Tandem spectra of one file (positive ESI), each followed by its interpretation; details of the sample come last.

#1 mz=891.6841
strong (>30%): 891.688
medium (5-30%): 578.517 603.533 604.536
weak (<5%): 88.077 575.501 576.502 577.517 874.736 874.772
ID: Best ion formula, uncertain: C55H96KO6+. Retention 10.1 min.
Peaks: 575.501 = C37H67O4+; 576.502 = C39H69K+•; 577.517 = C37H69O4+; 578.517 = C39H71K+•; 603.533 = C39H71O4+; 604.536 = C41H73K+•; 891.688 = precursor

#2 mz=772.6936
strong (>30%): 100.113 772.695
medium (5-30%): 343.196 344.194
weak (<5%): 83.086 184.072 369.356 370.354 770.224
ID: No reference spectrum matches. Formula: undetermined. Small ions: 100.113 C6H14N+, 83.086 C6H11+. Retention 10.6 min.

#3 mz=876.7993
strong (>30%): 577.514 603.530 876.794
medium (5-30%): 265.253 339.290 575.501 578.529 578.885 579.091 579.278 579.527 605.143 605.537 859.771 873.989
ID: Best ion formula, uncertain: C55H106NO6+. The call may need more than this one scan. Retention 10.7 min.

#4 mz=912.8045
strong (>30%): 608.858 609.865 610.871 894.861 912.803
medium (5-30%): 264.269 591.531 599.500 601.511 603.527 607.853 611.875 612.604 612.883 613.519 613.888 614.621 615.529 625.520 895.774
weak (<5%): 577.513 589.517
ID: Best ion formula, uncertain: C58H106NO6+. A better scan would help confirm this. Much of the strong signal is not assigned to this ion. Retention 10.5 min.

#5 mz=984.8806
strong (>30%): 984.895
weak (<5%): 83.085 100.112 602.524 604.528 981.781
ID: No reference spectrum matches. Formula: undetermined. Small ions: 100.112 C6H14N+, 83.085 C6H11+. Retention 10.7 min.

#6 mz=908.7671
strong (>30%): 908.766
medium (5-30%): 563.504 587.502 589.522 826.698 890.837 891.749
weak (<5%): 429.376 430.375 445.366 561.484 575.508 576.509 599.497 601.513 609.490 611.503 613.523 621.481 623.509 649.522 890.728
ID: Best ion formula, uncertain: C58H102NO6+. Estimated probability 0.83. Retention 10.2 min.
Peaks: 429.376 = C29H49O2+; 445.366 = C29H49O3+; 563.504 = C36H67O4+; 576.509 = C37H68O4+•; 587.502 = C38H67O4+; 589.522 = C38H69O4+; 609.490 = C40H65O4+; 611.503 = C40H67O4+; 613.523 = C40H69O4+; 623.509 = C41H67O4+; 649.522 = C43H69O4+; 826.698 = C52H92NO6+; 891.749 = C58H99O6+; 908.766 = precursor

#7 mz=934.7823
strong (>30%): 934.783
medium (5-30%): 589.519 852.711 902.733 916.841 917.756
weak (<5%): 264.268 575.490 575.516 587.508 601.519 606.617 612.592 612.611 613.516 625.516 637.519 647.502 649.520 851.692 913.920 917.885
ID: Composition C60H104NO6+; not identified further. Class: Glycerolipids. Estimated probability 0.99. Retention 10.2 min.
Peaks: 264.268 = C18H34N+; 589.519 = C38H69O4+; 601.519 = C39H69O4+; 606.617 = C40H80NO2+; 612.592 = C38H78NO4+; 612.611 = C42H78NO+; 625.516 = C41H69O4+; 637.519 = C42H69O4+; 647.502 = C43H67O4+; 649.520 = C43H69O4+; 852.711 = C54H94NO6+; 902.733 = C59H98O6+•; 917.756 = C60H101O6+; 934.783 = precursor

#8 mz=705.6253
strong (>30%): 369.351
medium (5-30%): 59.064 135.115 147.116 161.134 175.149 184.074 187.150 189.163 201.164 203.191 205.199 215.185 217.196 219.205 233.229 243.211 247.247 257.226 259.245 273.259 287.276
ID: Best ion formula, uncertain: C47H81N2O2+. Another ion of the same compound would help confirm this. Estimated probability 0.72. Retention 10.6 min.
Peaks: 147.116 = C11H15+; 161.134 = C12H17+; 175.149 = C13H19+; 201.164 = C15H21+; 217.196 = C16H25+; 233.229 = C17H29+; 243.211 = C18H27+; 257.226 = C19H29+; 273.259 = C20H33+; 369.351 = C27H45+

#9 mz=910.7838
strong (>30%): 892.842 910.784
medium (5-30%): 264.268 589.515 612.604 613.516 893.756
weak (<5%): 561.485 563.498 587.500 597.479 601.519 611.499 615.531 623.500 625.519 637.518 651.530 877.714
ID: Composition C58H104NO6+; not identified further. A better scan would help confirm this. Retention 10.3 min.

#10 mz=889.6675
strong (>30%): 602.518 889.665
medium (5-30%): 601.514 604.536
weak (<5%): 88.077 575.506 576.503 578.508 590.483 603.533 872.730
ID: Best ion formula, uncertain: C55H94KO6+. Retention 9.9 min.
Peaks: 575.506 = C37H67O4+; 576.503 = C39H69K+•; 601.514 = C41H70K+; 602.518 = C41H71K+•; 603.533 = C39H71O4+; 604.536 = C41H73K+•; 889.665 = precursor

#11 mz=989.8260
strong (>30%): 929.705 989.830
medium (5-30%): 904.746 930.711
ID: Composition C63H109N2O6+; not identified further. Another ion of the same compound would help confirm this. Much of the strong signal is not assigned to this ion. Retention 10.4 min.

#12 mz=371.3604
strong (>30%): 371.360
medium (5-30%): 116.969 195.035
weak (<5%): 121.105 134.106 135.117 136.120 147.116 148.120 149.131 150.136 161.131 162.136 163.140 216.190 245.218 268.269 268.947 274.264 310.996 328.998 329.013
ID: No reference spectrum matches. Formula: undetermined. Small ions: 135.117 C10H15+. Retention 10.6 min.

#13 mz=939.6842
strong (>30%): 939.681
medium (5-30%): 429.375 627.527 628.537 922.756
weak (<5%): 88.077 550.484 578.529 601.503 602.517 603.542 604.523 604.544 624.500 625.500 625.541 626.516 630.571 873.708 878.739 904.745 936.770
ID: Best ion formula, uncertain: C59H96KO6+. Retention 9.9 min.
Peaks: 429.375 = C29H49O2+; 601.503 = C42H65O2+; 602.517 = C41H71K+•; 604.544 = C39H72O4+•; 625.541 = C38H73O6+; 626.516 = C43H71K+•; 627.527 = C43H72K+; 628.537 = C43H73K+•; 939.681 = precursor

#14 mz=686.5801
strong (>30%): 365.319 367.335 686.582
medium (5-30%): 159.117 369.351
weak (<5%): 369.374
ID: C47H76NO2+; most likely C47H72O2 as [M+NH4]+. No structure assigned. Estimated probability 0.93. Retention 10.3 min.
Possible structures for C47H72O2 [M+NH4]+ (probability): 13% CC(C=CC1=C(C)CCCC1(C)C)=CC=CC(C)=CC(=O)OC1CCC2(C)C(=CCC3C4CC(C(C)CCCC(C)C)CC4(C)CCC32)C1; 8% CC(C=CC1=C(C)CCCC1(C)C)=CC=CC(C)=CC(=O)OC1CCC2(C)C(=CCC3C2CCC2(C)C(C(C)CCCC(C)C)CCC32)C1; 79% other
Peaks: 159.117 = C12H15+; 365.319 = C27H41+; 367.335 = C27H43+; 369.351 = C27H45+; 369.374 = C24H49O2+; 686.582 = precursor

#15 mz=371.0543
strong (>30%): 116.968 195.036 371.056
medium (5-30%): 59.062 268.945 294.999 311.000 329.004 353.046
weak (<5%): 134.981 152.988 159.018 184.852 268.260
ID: Reads as metal adduct ion. Estimated probability 0.78. Retention 10.0 min.

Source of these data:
Source: Homo sapiens
Study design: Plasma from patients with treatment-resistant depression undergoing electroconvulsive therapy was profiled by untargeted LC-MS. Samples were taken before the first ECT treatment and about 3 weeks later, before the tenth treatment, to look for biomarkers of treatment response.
Clinical group: treatment-resistant depression
Method: QTOF positive mode
Time: about 3 weeks, before tenth ECT
Treatment: electroconvulsive therapy
Material: blood plasma
Title: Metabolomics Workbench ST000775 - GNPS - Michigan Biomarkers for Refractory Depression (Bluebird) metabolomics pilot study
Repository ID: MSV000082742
